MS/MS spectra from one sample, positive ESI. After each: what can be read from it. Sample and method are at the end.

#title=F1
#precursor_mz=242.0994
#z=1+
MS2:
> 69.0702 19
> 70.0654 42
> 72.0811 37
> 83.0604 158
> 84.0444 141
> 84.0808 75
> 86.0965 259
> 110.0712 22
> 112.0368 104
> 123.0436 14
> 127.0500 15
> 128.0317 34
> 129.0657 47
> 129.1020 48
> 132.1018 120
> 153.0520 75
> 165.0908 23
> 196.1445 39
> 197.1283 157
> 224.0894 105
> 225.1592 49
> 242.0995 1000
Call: Likely pantothenic acid, CC(C)(CO)C(O)C(=O)NCCC(=O)O (C9H17NO5, [M+Na]+). RT 0.6 min.
Assigned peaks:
- 69.0702 C5H9+
- 70.0654 C4H8N+
- 72.0811 C4H10N+
- 84.0444 C4H6NO+
- 84.0808 C5H10N+
- 86.0965 C5H12N+
- 112.0368 C3H7NNaO2+
- 123.0436 C7H7O2+
- 128.0317 C3H7NNaO3+
- 132.1018 C6H14NO2+
- 153.0520 C6H10NaO3+
- 224.0894 C9H15NNaO4+
- 242.0995 C9H17NNaO5+ precursor
Structure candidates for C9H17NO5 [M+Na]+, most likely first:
- pantothenic acid, CC(C)(CO)C(O)C(=O)NCCC(=O)O, p=0.74
- not listed, p=0.26

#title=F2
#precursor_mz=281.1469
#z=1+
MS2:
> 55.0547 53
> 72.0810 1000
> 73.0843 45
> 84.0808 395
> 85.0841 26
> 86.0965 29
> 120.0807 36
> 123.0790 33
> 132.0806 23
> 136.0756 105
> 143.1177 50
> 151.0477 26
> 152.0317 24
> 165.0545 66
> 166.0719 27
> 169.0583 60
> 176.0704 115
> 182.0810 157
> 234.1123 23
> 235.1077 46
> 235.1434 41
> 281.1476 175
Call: [M+H]+ of C14H20N2O4; a weak lead is Val-Tyr, CC(C)C(N)C(=O)NC(Cc1ccc(O)cc1)C(=O)O or something close to it. RT 0.6 min.
Assigned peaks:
- 55.0547 C4H7+
- 72.0810 C4H10N+
- 84.0808 C5H10N+
- 136.0756 C8H10NO+
- 143.1177 C7H15N2O+
- 165.0545 C9H9O3+
- 176.0704 C10H10NO2+
- 182.0810 C9H12NO3+
- 235.1077 C12H15N2O3+
- 235.1434 C13H19N2O2+
- 281.1476 C14H21N2O4+ precursor
Structure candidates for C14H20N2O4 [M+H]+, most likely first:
- Val-Tyr, CC(C)C(N)C(=O)NC(Cc1ccc(O)cc1)C(=O)O, p=0.57
- not listed, p=0.43

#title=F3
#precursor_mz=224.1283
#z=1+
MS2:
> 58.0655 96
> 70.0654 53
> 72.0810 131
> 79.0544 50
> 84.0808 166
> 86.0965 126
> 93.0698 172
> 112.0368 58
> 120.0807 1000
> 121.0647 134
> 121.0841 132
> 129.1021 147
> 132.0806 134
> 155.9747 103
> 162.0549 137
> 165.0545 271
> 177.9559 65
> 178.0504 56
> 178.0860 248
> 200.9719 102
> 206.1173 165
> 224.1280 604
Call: Ion formula probably C12H18NO3+. RT 0.6 min.
Assigned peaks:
- 58.0655 C3H8N+
- 70.0654 C4H8N+
- 72.0810 C4H10N+
- 79.0544 C6H7+
- 84.0808 C5H10N+
- 86.0965 C5H12N+
- 93.0698 C7H9+
- 120.0807 C8H10N+
- 121.0647 C8H9O+
- 132.0806 C9H10N+
- 162.0549 C9H8NO2+
- 165.0545 C9H9O3+
- 178.0860 C10H12NO2+
- 206.1173 C12H16NO2+
- 224.1280 C12H18NO3+ precursor

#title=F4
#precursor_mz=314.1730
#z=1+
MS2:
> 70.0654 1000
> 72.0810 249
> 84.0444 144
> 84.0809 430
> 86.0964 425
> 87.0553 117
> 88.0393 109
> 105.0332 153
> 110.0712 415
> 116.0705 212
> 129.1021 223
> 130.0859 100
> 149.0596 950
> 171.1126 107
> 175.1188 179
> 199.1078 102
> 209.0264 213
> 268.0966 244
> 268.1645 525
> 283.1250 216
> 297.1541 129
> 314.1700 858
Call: Ion C14H24N3O5+, likely [M+H]+ of C14H23N3O5; structure open. RT 0.6 min.
Assigned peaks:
- 70.0654 C4H8N+
- 72.0810 C4H10N+
- 84.0444 C4H6NO+
- 84.0809 C5H10N+
- 86.0964 C5H12N+
- 87.0553 C3H7N2O+
- 88.0393 C3H6NO2+
- 105.0332 C7H5O+
- 110.0712 C5H8N3+
- 116.0705 C5H10NO2+
- 129.1021 C6H13N2O+
- 130.0859 C6H12NO2+
- 149.0596 C9H9O2+
- 171.1126 C8H15N2O2+
- 199.1078 C9H15N2O3+
- 268.1645 C13H22N3O3+
- 314.1700 C14H24N3O5+ precursor

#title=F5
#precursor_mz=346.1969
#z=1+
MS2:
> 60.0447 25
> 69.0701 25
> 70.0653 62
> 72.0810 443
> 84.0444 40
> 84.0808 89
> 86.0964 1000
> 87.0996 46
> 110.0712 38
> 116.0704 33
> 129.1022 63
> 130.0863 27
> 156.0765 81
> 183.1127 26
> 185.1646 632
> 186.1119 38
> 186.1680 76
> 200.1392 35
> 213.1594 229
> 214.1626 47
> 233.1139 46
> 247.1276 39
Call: Ion C15H28N3O6+, likely [M+H]+ of C15H27N3O6; structure open. RT 0.6 min.
Assigned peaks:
- 70.0653 C4H8N+
- 72.0810 C4H10N+
- 84.0808 C5H10N+
- 86.0964 C5H12N+
- 129.1022 C6H13N2O+
- 156.0765 C6H10N3O2+
- 185.1646 C10H21N2O+
- 213.1594 C11H21N2O2+
- 233.1139 C9H17N2O5+
Structure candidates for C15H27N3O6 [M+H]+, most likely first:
- Val-Leu-Asp, CC(C)CC(NC(=O)C(N)C(C)C)C(=O)NC(CC(=O)O)C(=O)O, p=0.11
- Val-Ile-Asp, CCC(C)C(NC(=O)C(N)C(C)C)C(=O)NC(CC(=O)O)C(=O)O, p=0.05
- Leu-Val-Asp, CC(C)CC(N)C(=O)NC(C(=O)NC(CC(=O)O)C(=O)O)C(C)C, p=0.03
- not listed, p=0.81

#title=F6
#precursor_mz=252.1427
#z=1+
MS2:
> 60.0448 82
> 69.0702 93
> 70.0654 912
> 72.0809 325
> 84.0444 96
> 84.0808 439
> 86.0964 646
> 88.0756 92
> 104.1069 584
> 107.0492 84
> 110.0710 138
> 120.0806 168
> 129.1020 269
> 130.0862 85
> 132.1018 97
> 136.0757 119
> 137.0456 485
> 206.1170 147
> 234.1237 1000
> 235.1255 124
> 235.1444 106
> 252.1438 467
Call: By mass alone: 136.0757 C8H10NO+, 120.0806 C8H10N+, 110.0710 C5H8N3+, 107.0492 C7H7O+, 104.1069 C5H14NO+, 88.0756 C4H10NO+, 86.0964 C5H12N+, 84.0808 C5H10N+, 84.0444 C4H6NO+, 72.0809 C4H10N+, 70.0654 C4H8N+, 69.0702 C5H9+, 60.0448 C2H6NO+. Commonly read as 120.0806 (phenylalanine immonium), 104.1069 (choline), 86.0964 (leucine or isoleucine immonium), though other structures fit. RT 0.6 min.

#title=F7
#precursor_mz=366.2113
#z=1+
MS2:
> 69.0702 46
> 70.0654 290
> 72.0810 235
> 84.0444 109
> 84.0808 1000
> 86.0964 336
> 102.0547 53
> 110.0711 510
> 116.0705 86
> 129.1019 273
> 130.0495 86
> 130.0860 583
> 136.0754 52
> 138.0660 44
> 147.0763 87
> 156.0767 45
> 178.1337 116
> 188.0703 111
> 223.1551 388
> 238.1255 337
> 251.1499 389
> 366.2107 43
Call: [M+H]+ of C17H27N5O4; a weak lead is CC(C)CC(N)C(=O)NC(Cc1cnc[nH]1)C(=O)N1CCCC1C(=O)O or something close to it. A better scan would help confirm this. RT 0.6 min.
Assigned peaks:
- 69.0702 C5H9+
- 70.0654 C4H8N+
- 72.0810 C4H10N+
- 84.0444 C4H6NO+
- 84.0808 C5H10N+
- 86.0964 C5H12N+
- 102.0547 C4H8NO2+
- 110.0711 C5H8N3+
- 116.0705 C5H10NO2+
- 129.1019 C6H13N2O+
- 130.0495 C5H8NO3+
- 130.0860 C6H12NO2+
- 136.0754 C8H10NO+
- 138.0660 C6H8N3O+
- 147.0763 C5H11N2O3+
- 156.0767 C6H10N3O2+
- 178.1337 C10H16N3+
- 188.0703 C11H10NO2+
- 223.1551 C11H19N4O+
- 251.1499 C12H19N4O2+
- 366.2107 C17H28N5O4+ precursor
Structure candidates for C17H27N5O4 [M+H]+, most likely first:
- CC(C)CC(N)C(=O)NC(Cc1cnc[nH]1)C(=O)N1CCCC1C(=O)O, p=0.04
- CC(C)CC(NC(=O)C(N)Cc1cnc[nH]1)C(=O)N1CCCC1C(=O)O, p=0.04
- CCC(C)C(NC(=O)C(N)Cc1cnc[nH]1)C(=O)N1CCCC1C(=O)O, p=0.03
- not listed, p=0.89

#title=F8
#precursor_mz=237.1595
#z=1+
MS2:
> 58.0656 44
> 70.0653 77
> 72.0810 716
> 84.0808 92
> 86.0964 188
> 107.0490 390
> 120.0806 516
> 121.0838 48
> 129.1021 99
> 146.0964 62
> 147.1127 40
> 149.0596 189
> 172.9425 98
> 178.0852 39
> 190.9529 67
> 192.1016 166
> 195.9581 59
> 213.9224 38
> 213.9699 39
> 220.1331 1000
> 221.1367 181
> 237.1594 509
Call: Tentatively N-(4-aminobutyl)-3-(4-hydroxyphenyl)propanimidic acid, NCCCCNC(=O)CCc1ccc(O)cc1 (C13H20N2O2, [M+H]+). RT 0.6 min.
Assigned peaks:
- 58.0656 C3H8N+
- 70.0653 C4H8N+
- 72.0810 C4H10N+
- 84.0808 C5H10N+
- 86.0964 C5H12N+
- 107.0490 C7H7O+
- 120.0806 C8H10N+
- 129.1021 C6H13N2O+
- 146.0964 C10H12N+
- 149.0596 C9H9O2+
- 192.1016 C11H14NO2+
- 220.1331 C13H18NO2+
- 237.1594 C13H21N2O2+ precursor
Structure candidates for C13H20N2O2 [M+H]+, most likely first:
- N-(4-aminobutyl)-3-(4-hydroxyphenyl)propanimidic acid, NCCCCNC(=O)CCc1ccc(O)cc1, p=0.63
- N-(4-aminobutyl)-3-(2-hydroxyphenyl)propanamide, NCCCCNC(=O)CCc1ccccc1O, p=0.05
- not listed, p=0.32

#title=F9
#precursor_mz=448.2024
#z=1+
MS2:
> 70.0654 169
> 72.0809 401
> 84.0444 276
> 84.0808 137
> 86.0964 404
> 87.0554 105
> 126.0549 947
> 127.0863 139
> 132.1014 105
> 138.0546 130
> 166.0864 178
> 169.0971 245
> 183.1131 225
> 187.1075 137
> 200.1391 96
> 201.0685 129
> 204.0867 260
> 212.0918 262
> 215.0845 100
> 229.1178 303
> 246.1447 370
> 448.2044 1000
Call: By mass alone: 87.0554 C3H7N2O+, 86.0964 C5H12N+, 84.0808 C5H10N+, 84.0444 C4H6NO+, 72.0809 C4H10N+, 70.0654 C4H8N+. Commonly read as 86.0964 (leucine or isoleucine immonium), 84.0444 (glutamate or glutamine fragment), 70.0654 (proline immonium), though other structures fit. RT 0.6 min.

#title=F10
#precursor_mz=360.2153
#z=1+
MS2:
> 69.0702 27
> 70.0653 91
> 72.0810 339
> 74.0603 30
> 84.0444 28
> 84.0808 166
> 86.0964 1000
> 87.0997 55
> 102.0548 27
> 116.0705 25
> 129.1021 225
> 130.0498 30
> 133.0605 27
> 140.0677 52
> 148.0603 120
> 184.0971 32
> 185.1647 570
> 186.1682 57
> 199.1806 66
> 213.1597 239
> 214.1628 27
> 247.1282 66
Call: [M+H]+ of C16H29N3O6; a weak lead is Leu-Val-Glu, CC(C)CC(N)C(=O)NC(C(=O)NC(CCC(=O)O)C(=O)O)C(C)C or something close to it. Class: Polypeptides. RT 0.6 min.
Assigned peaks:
- 70.0653 C4H8N+
- 72.0810 C4H10N+
- 84.0808 C5H10N+
- 86.0964 C5H12N+
- 129.1021 C6H13N2O+
- 148.0603 C5H10NO4+
- 185.1647 C10H21N2O+
- 199.1806 C11H23N2O+
- 213.1597 C11H21N2O2+
- 247.1282 C10H19N2O5+
Structure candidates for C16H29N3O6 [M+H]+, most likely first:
- Leu-Val-Glu, CC(C)CC(N)C(=O)NC(C(=O)NC(CCC(=O)O)C(=O)O)C(C)C, p=0.08
- Val-Leu-Glu, CC(C)CC(NC(=O)C(N)C(C)C)C(=O)NC(CCC(=O)O)C(=O)O, p=0.06
- not listed, p=0.86

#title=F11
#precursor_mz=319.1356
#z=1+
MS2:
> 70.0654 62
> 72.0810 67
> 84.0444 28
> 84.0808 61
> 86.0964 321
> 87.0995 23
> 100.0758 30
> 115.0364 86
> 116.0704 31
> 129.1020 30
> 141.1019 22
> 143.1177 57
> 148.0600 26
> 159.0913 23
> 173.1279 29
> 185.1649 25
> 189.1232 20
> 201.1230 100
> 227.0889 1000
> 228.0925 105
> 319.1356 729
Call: By mass alone: 86.0964 C5H12N+, 84.0808 C5H10N+, 72.0810 C4H10N+, 70.0654 C4H8N+. Commonly read as 86.0964 (leucine or isoleucine immonium), though other structures fit. RT 0.7 min.

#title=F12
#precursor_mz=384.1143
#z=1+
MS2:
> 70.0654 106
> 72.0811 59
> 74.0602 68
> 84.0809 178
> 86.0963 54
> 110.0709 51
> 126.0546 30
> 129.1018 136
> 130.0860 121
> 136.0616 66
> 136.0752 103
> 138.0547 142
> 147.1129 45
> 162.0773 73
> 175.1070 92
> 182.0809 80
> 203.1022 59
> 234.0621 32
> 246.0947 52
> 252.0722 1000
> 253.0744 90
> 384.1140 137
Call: Likely S-N6-succinyladenosine, O=C(O)CC(Nc1ncnc2c1ncn2C1OC(CO)C(O)C1O)C(=O)O (C14H17N5O8, [M+H]+). RT 0.7 min.
Assigned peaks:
- 70.0654 C4H8N+
- 72.0811 C4H10N+
- 74.0602 C3H8NO+
- 84.0809 C5H10N+
- 86.0963 C5H12N+
- 110.0709 C5H8N3+
- 129.1018 C6H13N2O+
- 130.0860 C6H12NO2+
- 136.0616 C5H6N5+ protonated adenine
- 136.0752 C8H10NO+
- 138.0547 C7H8NO2+
- 162.0773 C7H8N5+
- 182.0809 C9H12NO3+
- 203.1022 C8H15N2O4+
- 252.0722 C9H10N5O4+ from *n1cnc2c(NC(CC(=O)O)C(=O)O)ncnc21
- 384.1140 C14H18N5O8+ precursor
Structure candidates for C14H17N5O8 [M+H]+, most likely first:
- S-N6-succinyladenosine, O=C(O)CC(Nc1ncnc2c1ncn2C1OC(CO)C(O)C1O)C(=O)O, p=0.90
- not listed, p=0.10

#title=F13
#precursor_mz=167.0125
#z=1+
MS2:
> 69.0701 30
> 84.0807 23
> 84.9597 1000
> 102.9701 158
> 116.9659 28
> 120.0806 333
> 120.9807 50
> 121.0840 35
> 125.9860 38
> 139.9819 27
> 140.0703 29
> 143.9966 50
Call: Probably not a sample metabolite as such: calcium adduct ion, CaC5H7N2O2+. RT 0.7 min.

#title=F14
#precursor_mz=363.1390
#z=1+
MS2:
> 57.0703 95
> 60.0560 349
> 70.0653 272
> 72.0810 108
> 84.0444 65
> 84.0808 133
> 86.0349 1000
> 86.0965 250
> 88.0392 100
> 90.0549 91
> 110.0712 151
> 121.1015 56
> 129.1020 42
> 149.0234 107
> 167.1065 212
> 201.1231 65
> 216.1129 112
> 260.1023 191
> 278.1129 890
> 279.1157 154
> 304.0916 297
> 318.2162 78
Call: By mass alone: 90.0549 C3H8NO2+, 88.0392 C3H6NO2+, 86.0965 C5H12N+, 84.0808 C5H10N+, 84.0444 C4H6NO+, 72.0810 C4H10N+, 70.0653 C4H8N+, 57.0703 C4H9+. Commonly read as 86.0965 (leucine or isoleucine immonium), 70.0653 (proline immonium), though other structures fit. RT 0.7 min.

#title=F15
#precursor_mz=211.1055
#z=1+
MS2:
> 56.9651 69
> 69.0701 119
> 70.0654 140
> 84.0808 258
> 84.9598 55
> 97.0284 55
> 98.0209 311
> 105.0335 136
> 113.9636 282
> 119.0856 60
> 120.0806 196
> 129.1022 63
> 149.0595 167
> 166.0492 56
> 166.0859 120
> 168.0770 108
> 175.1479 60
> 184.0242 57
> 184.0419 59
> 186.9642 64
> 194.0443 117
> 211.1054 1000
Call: Ion C8H16N2NaO3+, likely [M+Na]+ of C8H16N2O3; structure open. A better scan would help confirm this. RT 0.7 min.
Assigned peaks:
- 69.0701 C5H9+
- 70.0654 C4H8N+
- 84.0808 C5H10N+
- 97.0284 C5H5O2+
- 98.0209 C2H5NNaO2+
- 105.0335 C7H5O+
- 120.0806 C8H10N+
- 129.1022 C6H13N2O+
- 211.1054 C8H16N2NaO3+ precursor

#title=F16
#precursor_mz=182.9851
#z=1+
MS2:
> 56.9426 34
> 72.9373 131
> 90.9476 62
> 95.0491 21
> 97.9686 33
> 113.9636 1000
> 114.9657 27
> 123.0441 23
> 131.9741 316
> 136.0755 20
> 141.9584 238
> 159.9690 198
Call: Reads as inorganic or metal-containing ion. RT 0.7 min.

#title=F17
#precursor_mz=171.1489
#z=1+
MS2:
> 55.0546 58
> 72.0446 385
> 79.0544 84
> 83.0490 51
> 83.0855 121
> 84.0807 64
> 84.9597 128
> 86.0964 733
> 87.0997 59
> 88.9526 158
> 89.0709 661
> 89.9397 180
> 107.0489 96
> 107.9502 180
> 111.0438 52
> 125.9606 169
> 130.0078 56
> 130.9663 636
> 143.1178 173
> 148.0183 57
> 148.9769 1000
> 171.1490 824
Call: Ion formula C9H19N2O+; adduct and structure open. RT 0.7 min.

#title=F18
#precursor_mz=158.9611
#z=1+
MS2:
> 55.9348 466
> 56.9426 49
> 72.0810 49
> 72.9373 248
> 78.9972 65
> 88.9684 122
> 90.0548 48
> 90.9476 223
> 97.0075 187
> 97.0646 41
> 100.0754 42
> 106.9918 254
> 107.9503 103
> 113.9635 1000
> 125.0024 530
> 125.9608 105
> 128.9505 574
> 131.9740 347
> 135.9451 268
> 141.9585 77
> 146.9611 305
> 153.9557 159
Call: Reads as inorganic or metal-containing ion. RT 0.7 min.

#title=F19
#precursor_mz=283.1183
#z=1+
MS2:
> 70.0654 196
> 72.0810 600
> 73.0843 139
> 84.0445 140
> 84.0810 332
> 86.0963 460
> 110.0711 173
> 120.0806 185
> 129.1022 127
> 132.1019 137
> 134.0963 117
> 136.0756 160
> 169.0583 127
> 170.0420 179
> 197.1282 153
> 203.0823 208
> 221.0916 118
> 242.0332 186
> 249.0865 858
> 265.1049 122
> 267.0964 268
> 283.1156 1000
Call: By mass alone: 134.0963 C9H12N+, 120.0806 C8H10N+, 86.0963 C5H12N+, 84.0810 C5H10N+, 84.0445 C4H6NO+, 72.0810 C4H10N+, 70.0654 C4H8N+. Commonly read as 120.0806 (phenylalanine immonium), 86.0963 (leucine or isoleucine immonium), 84.0810 (lysine or pipecolate immonium), though other structures fit. RT 0.7 min.

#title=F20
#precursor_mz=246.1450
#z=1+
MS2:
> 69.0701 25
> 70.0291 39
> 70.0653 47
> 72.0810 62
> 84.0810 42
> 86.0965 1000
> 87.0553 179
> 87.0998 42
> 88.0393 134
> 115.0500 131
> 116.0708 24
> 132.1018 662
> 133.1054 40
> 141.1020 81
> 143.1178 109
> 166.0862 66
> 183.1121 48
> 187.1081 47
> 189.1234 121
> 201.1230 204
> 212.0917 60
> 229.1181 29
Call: Ion C10H20N3O4+, likely [M+H]+ of C10H19N3O4; structure open. RT 0.8 min.
Assigned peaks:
- 70.0653 C4H8N+
- 72.0810 C4H10N+
- 84.0810 C5H10N+
- 86.0965 C5H12N+
- 87.0553 C3H7N2O+
- 88.0393 C3H6NO2+
- 115.0500 C4H7N2O2+
- 132.1018 C6H14NO2+
- 141.1020 C7H13N2O+
- 143.1178 C7H15N2O+
- 166.0862 C9H12NO2+
- 183.1121 C9H15N2O2+
- 187.1081 C8H15N2O3+
- 189.1234 C8H17N2O3+
- 201.1230 C9H17N2O3+
Structure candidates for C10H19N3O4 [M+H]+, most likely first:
- Asn-Leu, CC(C)CC(NC(=O)C(N)CC(N)=O)C(=O)O, p=0.12
- Asparaginyl-Isoleucine, CCC(C)C(NC(=O)C(N)CC(N)=O)C(=O)O, p=0.04
- not listed, p=0.84

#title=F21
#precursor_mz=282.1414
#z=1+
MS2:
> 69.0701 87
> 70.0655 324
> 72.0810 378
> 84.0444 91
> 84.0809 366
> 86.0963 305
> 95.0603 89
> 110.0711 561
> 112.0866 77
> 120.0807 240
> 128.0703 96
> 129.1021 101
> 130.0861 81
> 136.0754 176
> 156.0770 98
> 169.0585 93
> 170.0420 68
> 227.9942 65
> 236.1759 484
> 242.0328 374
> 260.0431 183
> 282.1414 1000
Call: Ion C11H21N3NaO4+, likely [M+Na]+ of C11H21N3O4; structure open. A better scan would help confirm this. RT 0.8 min.
Assigned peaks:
- 69.0701 C5H9+
- 70.0655 C4H8N+
- 72.0810 C4H10N+
- 84.0444 C4H6NO+
- 84.0809 C5H10N+
- 86.0963 C5H12N+
- 95.0603 C5H7N2+
- 110.0711 C5H8N3+
- 112.0866 C5H10N3+
- 120.0807 C8H10N+
- 128.0703 C6H10NO2+
- 129.1021 C6H13N2O+
- 130.0861 C6H12NO2+
- 136.0754 C8H10NO+
- 156.0770 C6H10N3O2+
- 169.0585 C5H10N2NaO3+
- 170.0420 C5H9NNaO4+
- 282.1414 C11H21N3NaO4+ precursor

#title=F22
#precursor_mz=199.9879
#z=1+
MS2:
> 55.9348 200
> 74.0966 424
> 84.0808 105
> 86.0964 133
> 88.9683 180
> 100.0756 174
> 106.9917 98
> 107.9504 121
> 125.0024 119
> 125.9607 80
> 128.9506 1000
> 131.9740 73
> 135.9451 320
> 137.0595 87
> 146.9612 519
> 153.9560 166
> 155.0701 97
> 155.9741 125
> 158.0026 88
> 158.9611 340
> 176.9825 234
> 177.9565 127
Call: Probably not a sample metabolite as such: iron adduct ion, FeC5H8N2O3+. RT 0.8 min.

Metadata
Species: Mus musculus
Mass spectrometer: Q Exactive
Material: feces
Method: C18 UHPLC, Q Exactive, positive mode
Strain: C57BL/6N
Project: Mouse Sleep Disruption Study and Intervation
